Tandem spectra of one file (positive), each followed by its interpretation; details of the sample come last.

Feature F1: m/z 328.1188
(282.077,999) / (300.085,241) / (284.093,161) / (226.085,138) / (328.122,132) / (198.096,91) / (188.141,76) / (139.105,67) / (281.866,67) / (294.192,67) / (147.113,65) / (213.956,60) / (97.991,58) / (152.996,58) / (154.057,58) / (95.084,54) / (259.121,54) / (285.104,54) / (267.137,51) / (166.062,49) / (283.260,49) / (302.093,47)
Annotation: Likely formula C18H17NO5 ([M+H]+, ion C18H18NO5+). This scan alone may not settle the call. Observed at 252 s.
Fragment ions: 300.085: C16H14NO5+ (loss of C2H4); 282.077: C16H12NO4+ (loss of C2H6O); 226.085: C14H12NO2+ (loss of C4H6O3)

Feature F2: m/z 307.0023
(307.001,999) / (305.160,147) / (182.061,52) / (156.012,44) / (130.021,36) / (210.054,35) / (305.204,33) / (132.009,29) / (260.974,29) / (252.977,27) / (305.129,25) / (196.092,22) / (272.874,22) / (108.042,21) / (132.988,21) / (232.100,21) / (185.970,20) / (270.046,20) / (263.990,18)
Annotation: The ion is C10H9ClN4NaO2S+. Another ion of the same compound would help confirm this. Observed at 181 s.

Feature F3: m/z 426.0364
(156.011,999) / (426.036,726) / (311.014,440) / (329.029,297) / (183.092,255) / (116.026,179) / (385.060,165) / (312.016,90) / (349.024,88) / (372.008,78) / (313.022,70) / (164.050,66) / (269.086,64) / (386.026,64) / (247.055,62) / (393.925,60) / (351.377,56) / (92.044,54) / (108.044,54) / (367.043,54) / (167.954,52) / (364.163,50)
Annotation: Tentative composition C15H16N5O4S3+. This scan alone may not settle the call. Observed at 219 s.
Fragment ions: 426.036: C15H16N5O4S3+ (precursor); 349.024: C14H13N4OS3+ (loss of CH3NO3); 313.022: C14H9N4OS2+ (loss of CH7NO3S); 311.014: C12H11N2O4S2+ (loss of C3H5N3S); 269.086: C14H13N4S+ (loss of CH3NO4S2); 183.092: C12H11N2+; 156.011: C6H6NO2S+; 108.044: C6H6NO+
Chance of each structure for C15H15N5O4S3 [M+H]+: Cc1nnc(NS(=O)(=O)c2ccc(NS(=O)(=O)c3ccc(N)cc3)cc2)s1 (in silico), p=12%; not listed, p=88%

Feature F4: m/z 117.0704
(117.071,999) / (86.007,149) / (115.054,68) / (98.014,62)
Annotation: Tentative composition C9H9+. This scan alone may not settle the call. Observed at 259 s.

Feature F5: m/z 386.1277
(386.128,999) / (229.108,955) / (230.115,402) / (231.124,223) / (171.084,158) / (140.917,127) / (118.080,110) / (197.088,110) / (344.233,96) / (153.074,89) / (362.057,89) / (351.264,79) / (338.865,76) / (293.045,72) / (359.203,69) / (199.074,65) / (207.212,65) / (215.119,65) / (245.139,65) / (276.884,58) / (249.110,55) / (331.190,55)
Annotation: Tentative composition C18H20N5O3S+. This scan alone may not settle the call. Observed at 263 s.
Fragment ions: 386.128: C18H20N5O3S+ (precursor); 245.139: C13H17N4O+ (loss of C5H3NO2S); 231.124: C12H15N4O+ (loss of C6H5NO2S); 229.108: C12H13N4O+ (loss of C6H7NO2S); 171.084: C9H15OS+; 153.074: C9H13S+

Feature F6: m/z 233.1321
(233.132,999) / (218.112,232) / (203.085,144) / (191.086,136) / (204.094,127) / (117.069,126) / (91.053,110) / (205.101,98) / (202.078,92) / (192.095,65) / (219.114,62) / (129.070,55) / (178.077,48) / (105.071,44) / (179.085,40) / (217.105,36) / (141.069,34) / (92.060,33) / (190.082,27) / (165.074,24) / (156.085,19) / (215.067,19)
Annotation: The ion is C18H17+. Observed at 259 s.
Fragment ions: 233.132: C18H17+ (precursor); 205.101: C16H13+ (loss of C2H4); 204.094: C16H12+•; 203.085: C16H11+ (loss of C2H6); 191.086: C15H11+ (loss of C3H6); 179.085: C14H11+ (loss of C4H6); 178.077: C14H10+•; 141.069: C11H9+ (loss of C7H8); 129.070: C10H9+ (loss of C8H8); 117.069: C9H9+ (loss of C9H8); 105.071: C8H9+ (loss of C10H8)

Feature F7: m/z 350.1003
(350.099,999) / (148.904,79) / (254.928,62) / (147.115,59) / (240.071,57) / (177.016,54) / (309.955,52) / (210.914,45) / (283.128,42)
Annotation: Tentative composition C18H17NNaO5+. Another ion of the same compound would help confirm this. Observed at 256 s.

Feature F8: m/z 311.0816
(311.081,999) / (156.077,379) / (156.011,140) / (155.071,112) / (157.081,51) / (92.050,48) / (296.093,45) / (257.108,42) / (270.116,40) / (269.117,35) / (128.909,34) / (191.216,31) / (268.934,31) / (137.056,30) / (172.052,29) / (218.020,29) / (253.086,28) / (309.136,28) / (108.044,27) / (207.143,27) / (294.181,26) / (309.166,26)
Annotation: [M+H]+ of C12H14N4O4S; probably Sulfadimethoxine, COc1cc(NS(=O)(=O)c2ccc(N)cc2)nc(OC)n1 or a near isomer. Likely class: Benzene and substituted derivatives. Observed at 215 s.
Fragment ions: 311.081: C12H15N4O4S+ (precursor); 156.011: C6H6NO2S+ (loss of C6H9N3O2); 155.071: C8H11O3+ (loss of C4H4N4OS); 137.056: C3H9N2O4+ (loss of C9H6N2S); 108.044: C6H6NO+
Chance of each structure for C12H14N4O4S [M+H]+: Sulfadimethoxine, COc1cc(NS(=O)(=O)c2ccc(N)cc2)nc(OC)n1, p=39%; Sulfadoxine, COc1ncnc(NS(=O)(=O)c2ccc(N)cc2)c1OC, p=38%; sulphamoprine, COc1cc(OC)nc(NS(=O)(=O)c2ccc(N)cc2)n1, p=7%; not listed, p=16%

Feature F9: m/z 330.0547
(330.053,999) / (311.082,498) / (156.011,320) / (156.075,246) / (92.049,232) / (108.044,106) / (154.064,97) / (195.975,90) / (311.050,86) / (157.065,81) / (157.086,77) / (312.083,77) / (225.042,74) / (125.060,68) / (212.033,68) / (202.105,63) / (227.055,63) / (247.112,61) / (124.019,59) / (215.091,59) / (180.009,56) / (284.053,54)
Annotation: Fragments with one fitting formula: 125.060 C7H9O2+, 92.049 C6H6N+. Observed at 219 s.

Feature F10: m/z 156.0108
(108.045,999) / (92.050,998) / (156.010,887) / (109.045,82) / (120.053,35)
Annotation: Likely Sulfanilic acid, Nc1ccc(S(=O)(=O)O)cc1 (C6H7NO3S, [M+H-H2O]+). Observed at 180 s.
Fragment ions: 156.010: C6H6NO2S+ (precursor); 108.045: C6H6NO+ (loss of OS); 92.050: C6H6N+ (*c1ccc(N)cc1)
Chance of each structure for C6H7NO3S [M+H-H2O]+: Sulfanilic acid, Nc1ccc(S(=O)(=O)O)cc1, p=86%; not listed, p=14%

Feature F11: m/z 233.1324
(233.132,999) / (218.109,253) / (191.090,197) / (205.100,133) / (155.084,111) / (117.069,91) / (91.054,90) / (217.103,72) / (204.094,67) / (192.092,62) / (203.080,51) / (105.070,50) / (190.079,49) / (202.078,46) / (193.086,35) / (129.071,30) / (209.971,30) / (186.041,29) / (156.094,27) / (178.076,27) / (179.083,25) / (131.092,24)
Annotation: The ion is C18H17+. Observed at 258 s.

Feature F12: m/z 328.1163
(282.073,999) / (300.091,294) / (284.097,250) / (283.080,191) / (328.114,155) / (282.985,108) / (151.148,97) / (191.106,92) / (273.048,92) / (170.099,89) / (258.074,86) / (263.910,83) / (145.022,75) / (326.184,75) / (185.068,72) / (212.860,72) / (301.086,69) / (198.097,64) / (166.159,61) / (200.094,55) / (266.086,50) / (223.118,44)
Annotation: Tentative composition C18H18NO5+. This scan alone may not settle the call. Observed at 257 s.

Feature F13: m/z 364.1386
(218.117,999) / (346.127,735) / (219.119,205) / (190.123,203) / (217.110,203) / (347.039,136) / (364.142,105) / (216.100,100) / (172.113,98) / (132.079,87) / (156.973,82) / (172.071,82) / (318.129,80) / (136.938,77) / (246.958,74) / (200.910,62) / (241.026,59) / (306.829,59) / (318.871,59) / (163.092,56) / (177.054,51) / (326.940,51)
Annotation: Neutral losses: H2O to 346.127. Fragments with one fitting formula: 172.113 C12H14N+. Observed at 253 s.

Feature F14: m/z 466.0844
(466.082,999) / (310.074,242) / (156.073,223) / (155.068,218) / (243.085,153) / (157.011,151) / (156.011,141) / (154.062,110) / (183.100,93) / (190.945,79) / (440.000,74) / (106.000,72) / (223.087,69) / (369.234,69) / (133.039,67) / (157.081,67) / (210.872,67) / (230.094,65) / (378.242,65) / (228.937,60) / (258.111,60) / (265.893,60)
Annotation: Tentative composition C18H20N5O6S2+. Observed at 249 s.
Fragment ions: 466.082: C18H20N5O6S2+ (precursor); 258.111: C15H16NO3+; 190.945: C5H3O4S2+; 183.100: C8H13N3O2+•; 156.011: C6H6NO2S+; 155.068: C6H9N3O2+•; 154.062: C8H10O3+•; 133.039: C7H5N2O+
Chance of each structure for C18H19N5O6S2 [M+H]+: COc1cc(NS(=O)(=O)c2ccc(NS(=O)(=O)c3ccc(N)cc3)cc2)nc(OC)n1, p=15%; COc1ncnc(NS(=O)(=O)c2ccc(NS(=O)(=O)c3ccc(N)cc3)cc2)c1OC, p=8%; not listed, p=77%

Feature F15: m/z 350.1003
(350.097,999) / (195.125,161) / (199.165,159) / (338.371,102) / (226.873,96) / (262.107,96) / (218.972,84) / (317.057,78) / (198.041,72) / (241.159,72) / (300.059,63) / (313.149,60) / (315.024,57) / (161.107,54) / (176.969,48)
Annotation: Tentative composition C18H17NNaO5+. This scan alone may not settle the call. Observed at 252 s.

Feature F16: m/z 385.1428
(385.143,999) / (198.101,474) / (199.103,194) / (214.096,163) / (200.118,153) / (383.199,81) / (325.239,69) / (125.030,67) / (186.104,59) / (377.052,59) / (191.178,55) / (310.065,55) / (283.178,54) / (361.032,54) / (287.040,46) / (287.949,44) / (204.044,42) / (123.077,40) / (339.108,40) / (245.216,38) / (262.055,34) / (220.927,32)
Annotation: Tentative composition C18H21N6O2S+. This scan alone may not settle the call. Observed at 247 s.

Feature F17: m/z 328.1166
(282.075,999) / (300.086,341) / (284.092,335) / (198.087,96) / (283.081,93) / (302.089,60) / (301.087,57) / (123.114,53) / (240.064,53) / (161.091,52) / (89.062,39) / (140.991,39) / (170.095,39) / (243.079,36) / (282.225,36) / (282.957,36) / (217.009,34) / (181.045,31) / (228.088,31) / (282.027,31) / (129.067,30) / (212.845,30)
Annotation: Tentative composition C18H18NO5+. This scan alone may not settle the call. Observed at 256 s.
Fragment ions: 300.086: C16H14NO5+ (loss of C2H4); 284.092: C16H14NO4+ (loss of C2H4O); 282.075: C16H12NO4+ (loss of C2H6O); 240.064: C14H10NO3+ (loss of C4H8O2)

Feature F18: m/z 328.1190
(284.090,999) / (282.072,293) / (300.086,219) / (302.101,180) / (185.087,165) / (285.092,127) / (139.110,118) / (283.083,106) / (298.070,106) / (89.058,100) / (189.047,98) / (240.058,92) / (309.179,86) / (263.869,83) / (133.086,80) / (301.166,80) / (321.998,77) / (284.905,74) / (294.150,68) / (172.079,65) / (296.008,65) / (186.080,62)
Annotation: Likely formula C18H17NO5 ([M+H]+, ion C18H18NO5+). This scan alone may not settle the call. Observed at 254 s.
Fragment ions: 302.101: C16H16NO5+ (loss of C2H2); 300.086: C16H14NO5+ (loss of C2H4); 298.070: C16H12NO5+ (loss of C2H6); 284.090: C16H14NO4+ (loss of C2H4O); 283.083: C16H13NO4+•

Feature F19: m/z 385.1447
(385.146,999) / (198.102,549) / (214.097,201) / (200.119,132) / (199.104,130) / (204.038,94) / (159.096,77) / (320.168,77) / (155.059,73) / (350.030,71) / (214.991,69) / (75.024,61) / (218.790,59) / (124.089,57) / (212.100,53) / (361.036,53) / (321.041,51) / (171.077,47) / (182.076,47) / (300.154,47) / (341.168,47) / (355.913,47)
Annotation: Tentative composition C18H21N6O2S+. This scan alone may not settle the call. Observed at 246 s.

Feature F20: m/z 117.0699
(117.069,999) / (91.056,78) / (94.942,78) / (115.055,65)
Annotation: Tentative composition C9H9+. This scan alone may not settle the call. Observed at 261 s.

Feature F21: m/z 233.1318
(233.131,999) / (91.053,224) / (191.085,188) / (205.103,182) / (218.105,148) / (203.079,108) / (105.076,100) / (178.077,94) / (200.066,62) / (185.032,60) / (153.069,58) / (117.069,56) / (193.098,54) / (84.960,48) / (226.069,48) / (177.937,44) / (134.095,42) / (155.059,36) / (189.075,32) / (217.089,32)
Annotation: Tentative composition C18H17+. Observed at 257 s.

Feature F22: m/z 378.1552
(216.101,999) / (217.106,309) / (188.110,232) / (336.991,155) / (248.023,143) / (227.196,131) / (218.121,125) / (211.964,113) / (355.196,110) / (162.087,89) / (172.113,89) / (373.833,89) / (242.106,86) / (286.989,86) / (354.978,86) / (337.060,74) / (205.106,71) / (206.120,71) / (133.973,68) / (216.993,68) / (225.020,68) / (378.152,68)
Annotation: Likely formula C19H23NO7 ([M+H]+, ion C19H24NO7+). Observed at 228 s.

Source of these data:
Study organism: Homo sapiens
Mass spectrometer: maXis
Study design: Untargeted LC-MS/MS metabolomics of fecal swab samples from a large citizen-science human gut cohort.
Dataset: AmericanGut3K dataset
MassIVE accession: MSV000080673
